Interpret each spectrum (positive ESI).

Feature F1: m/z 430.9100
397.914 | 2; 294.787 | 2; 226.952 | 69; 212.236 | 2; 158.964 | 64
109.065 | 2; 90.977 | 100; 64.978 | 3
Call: Likely inorganic or metal-containing ion. (p = 0.80). Retention 473 s.

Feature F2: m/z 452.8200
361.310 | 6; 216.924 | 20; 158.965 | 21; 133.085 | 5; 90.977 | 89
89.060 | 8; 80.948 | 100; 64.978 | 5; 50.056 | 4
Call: Likely inorganic or metal-containing ion. (p = 0.80). Retention 473 s.

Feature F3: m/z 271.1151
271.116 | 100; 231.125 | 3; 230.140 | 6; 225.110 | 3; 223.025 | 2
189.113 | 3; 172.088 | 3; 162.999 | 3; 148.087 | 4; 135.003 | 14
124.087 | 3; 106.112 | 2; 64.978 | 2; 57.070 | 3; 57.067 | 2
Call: Likely inorganic or metal-containing ion. This scan alone may not settle the call. (p = 0.77). Retention 474 s.

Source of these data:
Acquired on: Q Exactive
Preparation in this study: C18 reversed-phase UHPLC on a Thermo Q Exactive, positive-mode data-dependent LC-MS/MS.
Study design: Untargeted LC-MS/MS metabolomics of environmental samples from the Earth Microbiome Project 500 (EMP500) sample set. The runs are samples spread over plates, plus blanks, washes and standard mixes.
Material: standard mix
Run type: standard
Method: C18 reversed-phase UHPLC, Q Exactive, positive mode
Data set: EMP 500 Metabolomics
Keywords: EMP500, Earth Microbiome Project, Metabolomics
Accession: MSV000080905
